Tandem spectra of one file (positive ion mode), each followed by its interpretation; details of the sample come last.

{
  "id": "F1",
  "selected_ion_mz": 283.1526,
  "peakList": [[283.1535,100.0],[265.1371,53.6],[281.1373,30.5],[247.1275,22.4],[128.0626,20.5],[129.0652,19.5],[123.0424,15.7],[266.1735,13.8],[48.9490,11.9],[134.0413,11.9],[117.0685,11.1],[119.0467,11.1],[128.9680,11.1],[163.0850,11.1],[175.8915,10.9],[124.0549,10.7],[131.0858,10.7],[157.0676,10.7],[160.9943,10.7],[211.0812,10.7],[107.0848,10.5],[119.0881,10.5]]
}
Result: Fragments with one fitting formula: 131.0858 C10H11+, 107.0848 C8H11+. No confident formula. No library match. RT = 2.8 min

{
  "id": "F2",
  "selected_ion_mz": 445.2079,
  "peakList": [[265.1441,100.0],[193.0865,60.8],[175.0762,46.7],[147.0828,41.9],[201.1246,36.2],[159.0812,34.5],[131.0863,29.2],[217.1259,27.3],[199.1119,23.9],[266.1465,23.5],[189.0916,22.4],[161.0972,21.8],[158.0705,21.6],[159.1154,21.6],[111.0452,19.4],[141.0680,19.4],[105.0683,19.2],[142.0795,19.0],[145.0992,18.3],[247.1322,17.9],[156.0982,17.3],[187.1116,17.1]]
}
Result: [M+H]+ of C21H32O10; probably dihydrophaseic acid 4-O-glucoside, CC(C=CC1(O)C2(C)COC1(C)CC(OC1OC(CO)C(O)C(O)C1O)C2)=CC(=O)O or a near isomer. A better scan would help confirm this. RT = 2.8 min.
Chance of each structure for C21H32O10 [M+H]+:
  dihydrophaseic acid 4-O-glucoside, CC(C=CC1(O)C2(C)COC1(C)CC(OC1OC(CO)C(O)C(O)C1O)C2)=CC(=O)O: 79%
  none of these: 21%
Peak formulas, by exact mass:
  131.0863 C10H11+
  159.0812 C11H11O+
  175.0762 C11H11O2+
  187.1116 C13H15O+
  189.0916 C12H13O2+
  193.0865 C11H13O3+
  199.1119 C14H15O+
  247.1322 C15H19O3+
  265.1441 C15H21O4+

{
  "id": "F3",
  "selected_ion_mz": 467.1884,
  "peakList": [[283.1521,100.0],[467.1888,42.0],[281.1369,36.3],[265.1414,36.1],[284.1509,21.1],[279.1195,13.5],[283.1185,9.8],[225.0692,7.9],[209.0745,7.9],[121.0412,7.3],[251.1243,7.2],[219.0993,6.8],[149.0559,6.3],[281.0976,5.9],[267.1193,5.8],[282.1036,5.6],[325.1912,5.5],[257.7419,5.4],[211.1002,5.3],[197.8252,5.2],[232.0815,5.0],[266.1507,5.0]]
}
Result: [M+Na]+ of C21H32O10; probably dihydrophaseic acid 4-O-glucoside, CC(C=CC1(O)C2(C)COC1(C)CC(OC1OC(CO)C(O)C(O)C1O)C2)=CC(=O)O or a near isomer. This ion alone may not settle the call. RT = 2.8 min.
Peak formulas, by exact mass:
  219.0993 C11H16NaO3+
  251.1243 C12H20NaO4+
  265.1414 C13H22NaO4+
  267.1193 C12H20NaO5+
  279.1195 C13H20NaO5+
  281.0976 C12H18NaO6+
  283.1185 C14H19O6+
  467.1888 C21H32NaO10+ precursor

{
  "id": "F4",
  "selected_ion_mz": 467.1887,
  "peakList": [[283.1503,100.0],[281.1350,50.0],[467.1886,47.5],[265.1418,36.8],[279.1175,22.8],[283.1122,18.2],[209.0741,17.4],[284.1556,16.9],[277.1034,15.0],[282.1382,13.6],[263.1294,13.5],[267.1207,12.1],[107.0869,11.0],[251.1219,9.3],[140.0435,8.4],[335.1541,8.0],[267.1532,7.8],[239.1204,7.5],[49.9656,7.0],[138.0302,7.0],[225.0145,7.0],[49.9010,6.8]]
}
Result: [M+Na]+ of C21H32O10; a weak lead is dihydrophaseic acid 4-O-glucoside, CC(C=CC1(O)C2(C)COC1(C)CC(OC1OC(CO)C(O)C(O)C1O)C2)=CC(=O)O or something close to it. This ion alone may not settle the call. RT = 2.9 min.
Peak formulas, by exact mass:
  267.1207 C12H20NaO5+
  277.1034 C13H18NaO5+
  281.1350 C13H22NaO5+
  283.1503 C13H24NaO5+
  467.1886 C21H32NaO10+ precursor

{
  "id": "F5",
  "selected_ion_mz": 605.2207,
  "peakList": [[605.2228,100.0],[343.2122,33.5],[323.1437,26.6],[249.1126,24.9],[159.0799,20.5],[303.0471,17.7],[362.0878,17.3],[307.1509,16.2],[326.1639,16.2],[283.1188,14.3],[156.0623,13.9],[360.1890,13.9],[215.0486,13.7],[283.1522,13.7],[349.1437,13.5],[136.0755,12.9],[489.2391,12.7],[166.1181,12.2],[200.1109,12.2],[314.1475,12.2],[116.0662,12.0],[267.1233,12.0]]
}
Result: [M+Na]+ of C28H38O13; a weak lead is Lyoniresinol 9'-glucoside, COc1cc(C2c3c(cc(OC)c(O)c3OC)CC(CO)C2COC2OC(CO)C(O)C(O)C2O)cc(OC)c1O or something close to it. A better scan would help confirm this. RT = 2.9 min.
Chance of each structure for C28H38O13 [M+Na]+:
  Lyoniresinol 9'-glucoside, COc1cc(C2c3c(cc(OC)c(O)c3OC)CC(CO)C2COC2OC(CO)C(O)C(O)C2O)cc(OC)c1O: 53%
  COc1cc(C2c3c(cc(OC)c(OC)c3O)CC(CO)C2COC2OC(CO)C(O)C(O)C2O)cc(OC)c1O: 3%
  Lyoniresinol 9-glucoside, COc1cc(C2c3c(cc(OC)c(O)c3OC)CC(COC3OC(CO)C(O)C(O)C3O)C2CO)cc(OC)c1O: 3%
  5,5'-Dimethoxylariciresinol 4-O-glucoside, COc1cc(CC2COC(c3cc(OC)c(OC4OC(CO)C(O)C(O)C4O)c(OC)c3)C2CO)cc(OC)c1O: 3%
  none of these: 38%
Peak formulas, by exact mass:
  159.0799 C11H11O+
  249.1126 C14H17O4+
  267.1233 C14H19O5+
  283.1188 C14H19O6+
  303.0471 C13H12NaO7+
  307.1509 C15H24NaO5+
  314.1475 C17H23NaO4+•
  323.1437 C24H19O+
  343.2122 C18H31O6+
  360.1890 C19H29NaO5+•
  605.2228 C28H38NaO13+ precursor

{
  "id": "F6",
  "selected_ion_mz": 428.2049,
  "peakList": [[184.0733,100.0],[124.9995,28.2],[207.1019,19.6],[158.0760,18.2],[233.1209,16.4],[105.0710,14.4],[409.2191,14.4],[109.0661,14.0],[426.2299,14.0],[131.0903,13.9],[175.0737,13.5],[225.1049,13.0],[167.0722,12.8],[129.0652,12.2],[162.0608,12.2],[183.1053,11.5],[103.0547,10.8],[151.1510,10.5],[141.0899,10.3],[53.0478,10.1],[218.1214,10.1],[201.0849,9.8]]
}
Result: Fragments with one fitting formula: 129.0652 C5H9N2O2+, 103.0547 C8H7+. No confident formula. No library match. RT = 2.9 min

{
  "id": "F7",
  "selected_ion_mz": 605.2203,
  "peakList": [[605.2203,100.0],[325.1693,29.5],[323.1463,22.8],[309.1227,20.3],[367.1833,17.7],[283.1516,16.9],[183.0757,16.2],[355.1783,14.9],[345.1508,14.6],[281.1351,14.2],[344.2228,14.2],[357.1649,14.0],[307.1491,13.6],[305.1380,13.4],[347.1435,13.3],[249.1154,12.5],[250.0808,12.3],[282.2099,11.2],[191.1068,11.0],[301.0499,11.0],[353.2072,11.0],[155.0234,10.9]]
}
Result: Best ion formula, uncertain: C28H38NaO13+. A better scan would help confirm this. RT = 2.9 min.
Peak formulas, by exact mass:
  191.1068 C12H15O2+
  250.0808 C11H15NaO5+•
  281.1351 C13H22NaO5+
  283.1516 C13H24NaO5+
  305.1380 C17H21O5+
  307.1491 C24H19+
  323.1463 C15H24NaO6+
  345.1508 C14H26NaO8+
  353.2072 C21H30NaO3+
  357.1649 C19H26NaO5+
  605.2203 C28H38NaO13+ precursor

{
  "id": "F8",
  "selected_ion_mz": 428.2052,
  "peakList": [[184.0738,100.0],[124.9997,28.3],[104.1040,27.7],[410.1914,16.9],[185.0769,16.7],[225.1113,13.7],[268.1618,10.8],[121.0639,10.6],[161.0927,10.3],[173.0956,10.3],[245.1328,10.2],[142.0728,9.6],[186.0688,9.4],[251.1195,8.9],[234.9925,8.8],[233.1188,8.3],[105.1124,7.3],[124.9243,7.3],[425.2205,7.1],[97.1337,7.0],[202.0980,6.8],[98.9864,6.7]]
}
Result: Tentatively the lipid LPC 9:1;O2 (C17H34NO9P, [M+H]+). RT = 3.0 min.
Peak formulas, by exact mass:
  121.0639 C8H9O+
  124.9997 C2H6O4P+
  173.0956 C12H13O+
  184.0738 C5H15NO4P+
  225.1113 C12H17O4+
  410.1914 C17H33NO8P+ (loss of H2O)

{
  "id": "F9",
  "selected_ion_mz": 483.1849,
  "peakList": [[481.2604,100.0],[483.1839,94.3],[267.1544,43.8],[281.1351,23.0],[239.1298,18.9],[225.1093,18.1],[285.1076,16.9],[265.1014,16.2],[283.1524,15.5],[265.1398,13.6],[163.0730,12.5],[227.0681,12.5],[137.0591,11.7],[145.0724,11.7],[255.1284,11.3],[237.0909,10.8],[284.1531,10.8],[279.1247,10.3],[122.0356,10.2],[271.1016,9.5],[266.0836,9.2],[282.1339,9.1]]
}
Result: No confident formula. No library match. RT = 3.0 min

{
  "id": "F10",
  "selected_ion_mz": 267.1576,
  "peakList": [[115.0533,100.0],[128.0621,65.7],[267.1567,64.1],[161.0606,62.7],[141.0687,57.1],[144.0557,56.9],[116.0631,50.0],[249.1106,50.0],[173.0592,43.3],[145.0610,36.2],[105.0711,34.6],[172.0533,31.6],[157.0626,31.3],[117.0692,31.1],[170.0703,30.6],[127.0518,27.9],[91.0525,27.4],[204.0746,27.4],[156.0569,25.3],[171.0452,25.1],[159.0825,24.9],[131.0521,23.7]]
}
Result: Fragments with one fitting formula: 117.0692 C9H9+. No confident formula. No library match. RT = 3.0 min

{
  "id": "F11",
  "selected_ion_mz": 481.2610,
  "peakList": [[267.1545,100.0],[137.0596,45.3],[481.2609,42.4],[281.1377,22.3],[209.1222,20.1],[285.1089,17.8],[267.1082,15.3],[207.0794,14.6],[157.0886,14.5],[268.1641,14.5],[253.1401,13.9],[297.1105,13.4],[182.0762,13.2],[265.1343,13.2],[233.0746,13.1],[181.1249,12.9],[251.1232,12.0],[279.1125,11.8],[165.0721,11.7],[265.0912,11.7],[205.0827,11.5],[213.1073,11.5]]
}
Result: No confident formula. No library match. RT = 3.0 min

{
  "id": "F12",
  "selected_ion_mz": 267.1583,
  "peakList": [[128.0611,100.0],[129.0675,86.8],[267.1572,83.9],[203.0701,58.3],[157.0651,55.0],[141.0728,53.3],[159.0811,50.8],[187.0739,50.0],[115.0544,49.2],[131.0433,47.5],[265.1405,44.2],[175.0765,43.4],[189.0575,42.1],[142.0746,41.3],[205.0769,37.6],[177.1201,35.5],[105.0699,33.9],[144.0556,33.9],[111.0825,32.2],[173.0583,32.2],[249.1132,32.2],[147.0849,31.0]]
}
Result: Likely formula C15H22O4 ([M+H]+, ion C15H23O4+). Much of the strong signal is not assigned to this ion. RT = 3.1 min

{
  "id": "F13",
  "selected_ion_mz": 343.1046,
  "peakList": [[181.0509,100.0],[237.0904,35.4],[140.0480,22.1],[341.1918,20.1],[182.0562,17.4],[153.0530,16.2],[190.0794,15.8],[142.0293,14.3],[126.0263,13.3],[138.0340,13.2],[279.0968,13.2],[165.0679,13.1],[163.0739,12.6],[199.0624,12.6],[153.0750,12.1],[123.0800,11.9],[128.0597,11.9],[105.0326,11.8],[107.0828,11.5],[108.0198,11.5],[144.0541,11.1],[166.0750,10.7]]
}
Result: Best ion formula, uncertain: C15H19O9+. A better scan would help confirm this. Much of the strong signal is not assigned to this ion. RT = 3.1 min

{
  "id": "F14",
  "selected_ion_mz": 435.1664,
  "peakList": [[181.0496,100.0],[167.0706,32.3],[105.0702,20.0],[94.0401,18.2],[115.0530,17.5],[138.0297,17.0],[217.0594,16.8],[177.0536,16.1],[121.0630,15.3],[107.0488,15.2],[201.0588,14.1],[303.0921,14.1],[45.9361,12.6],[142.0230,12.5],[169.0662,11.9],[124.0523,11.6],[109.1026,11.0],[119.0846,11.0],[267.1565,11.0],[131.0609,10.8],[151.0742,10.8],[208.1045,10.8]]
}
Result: Best ion formula, uncertain: C22H27O9+. A better scan would help confirm this. RT = 3.2 min

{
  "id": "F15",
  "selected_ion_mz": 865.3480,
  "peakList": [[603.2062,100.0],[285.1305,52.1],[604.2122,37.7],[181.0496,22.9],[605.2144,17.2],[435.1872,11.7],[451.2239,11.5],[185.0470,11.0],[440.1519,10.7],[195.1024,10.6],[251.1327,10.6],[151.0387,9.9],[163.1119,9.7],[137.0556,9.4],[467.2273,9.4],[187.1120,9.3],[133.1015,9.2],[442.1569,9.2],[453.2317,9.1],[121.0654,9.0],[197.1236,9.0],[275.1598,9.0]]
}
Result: Fragments with one fitting formula: 133.1015 C10H13+, 121.0654 C8H9O+. No confident formula. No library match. RT = 3.4 min

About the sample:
Study organism: Homo sapiens
Instrument: maXis
Study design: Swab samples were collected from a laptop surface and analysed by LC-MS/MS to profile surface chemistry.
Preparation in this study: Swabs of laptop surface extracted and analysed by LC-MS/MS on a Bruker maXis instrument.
Run details: material: laptop surface swab; setting: laptop surface
Data set: laptop v3
MassIVE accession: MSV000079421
